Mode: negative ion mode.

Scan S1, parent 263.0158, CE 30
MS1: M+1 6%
**Abundant [above 50% of base peak]** 61.9870
**Low abundance [below 15%]** 72.9918 [C2HO3-] / 99.0077 [C4H3O3-] / 111.0074 / 112.9871 [C4HO4-] / 117.0179 [C4H5O4-] / 173.0086 [C6H5O6-]
Assignment: Best ion formula, uncertain: C7H7N2O9-. It comes off at 124 s.

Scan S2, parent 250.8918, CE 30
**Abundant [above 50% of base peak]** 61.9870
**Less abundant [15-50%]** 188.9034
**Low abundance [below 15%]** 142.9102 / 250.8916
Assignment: Reads as inorganic or metal-containing ion. It comes off at 121 s.

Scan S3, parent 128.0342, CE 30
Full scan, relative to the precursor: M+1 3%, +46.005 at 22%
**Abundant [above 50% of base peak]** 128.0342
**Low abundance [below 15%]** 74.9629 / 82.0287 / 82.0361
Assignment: Ion formula C5H6NO3-; adduct and structure open. A better scan would help confirm this. It comes off at 125 s.

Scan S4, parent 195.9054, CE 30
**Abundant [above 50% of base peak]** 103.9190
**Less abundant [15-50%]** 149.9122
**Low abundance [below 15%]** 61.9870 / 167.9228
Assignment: Reads as inorganic or metal-containing ion. It comes off at 123 s.

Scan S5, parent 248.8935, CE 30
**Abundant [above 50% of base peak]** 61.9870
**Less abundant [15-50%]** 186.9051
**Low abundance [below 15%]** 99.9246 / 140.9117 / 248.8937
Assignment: Reads as inorganic or metal-containing ion. It comes off at 124 s.

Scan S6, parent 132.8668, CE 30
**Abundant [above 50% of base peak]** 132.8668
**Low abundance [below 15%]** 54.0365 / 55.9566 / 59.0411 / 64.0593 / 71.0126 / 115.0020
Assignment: No formula scored well. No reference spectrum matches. It comes off at 122 s.

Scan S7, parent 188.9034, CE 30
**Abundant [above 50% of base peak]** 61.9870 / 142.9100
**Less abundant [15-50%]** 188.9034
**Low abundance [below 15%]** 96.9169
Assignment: Reads as inorganic or metal-containing ion. It comes off at 126 s.

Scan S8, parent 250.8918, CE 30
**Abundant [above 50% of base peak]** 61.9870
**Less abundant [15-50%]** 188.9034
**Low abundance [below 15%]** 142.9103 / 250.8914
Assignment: Reads as inorganic or metal-containing ion. It comes off at 125 s.

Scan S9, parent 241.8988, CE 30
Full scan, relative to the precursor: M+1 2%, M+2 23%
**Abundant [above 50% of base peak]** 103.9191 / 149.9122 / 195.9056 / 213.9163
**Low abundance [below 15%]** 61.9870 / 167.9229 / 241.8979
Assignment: Reads as inorganic or metal-containing ion. It comes off at 124 s.

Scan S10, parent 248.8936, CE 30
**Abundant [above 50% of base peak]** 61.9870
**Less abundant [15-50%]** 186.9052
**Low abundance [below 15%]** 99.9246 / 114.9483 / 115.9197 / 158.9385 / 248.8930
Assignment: Reads as inorganic or metal-containing ion. It comes off at 120 s.

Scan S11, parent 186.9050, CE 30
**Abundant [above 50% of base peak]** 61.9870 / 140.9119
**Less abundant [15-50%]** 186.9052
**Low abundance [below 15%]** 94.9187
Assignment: Reads as inorganic or metal-containing ion. It comes off at 125 s.

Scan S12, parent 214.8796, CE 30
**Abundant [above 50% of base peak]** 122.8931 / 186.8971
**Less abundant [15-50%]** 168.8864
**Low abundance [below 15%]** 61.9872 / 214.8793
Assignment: Reads as inorganic or metal-containing ion. It comes off at 121 s.

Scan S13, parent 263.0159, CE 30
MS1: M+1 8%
**Abundant [above 50% of base peak]** 61.9870
**Low abundance [below 15%]** 72.9919 [C2HO3-] / 99.0074 [C4H3O3-] / 112.9871 [C4HO4-] / 117.0181 [C4H5O4-] / 173.0080 [C6H5O6-] / 200.0200
Assignment: Best ion formula, uncertain: C7H7N2O9-. It comes off at 121 s.

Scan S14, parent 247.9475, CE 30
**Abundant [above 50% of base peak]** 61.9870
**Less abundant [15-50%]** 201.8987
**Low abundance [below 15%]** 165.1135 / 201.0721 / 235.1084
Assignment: Reads as inorganic or metal-containing ion. It comes off at 126 s.

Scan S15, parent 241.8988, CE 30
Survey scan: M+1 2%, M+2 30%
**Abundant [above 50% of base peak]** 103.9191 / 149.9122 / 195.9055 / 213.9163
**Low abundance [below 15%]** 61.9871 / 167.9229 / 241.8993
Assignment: Reads as inorganic or metal-containing ion. It comes off at 121 s.

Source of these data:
Organism or sample type: Arabidopsis thaliana
Instrument: Thermo Q Exactive HF hybrid Orbitrap
Material: plant tissue
Method: HILIC amide, negative mode
Title: Arabidopsis Nit1 knockout metabolomics
Accession: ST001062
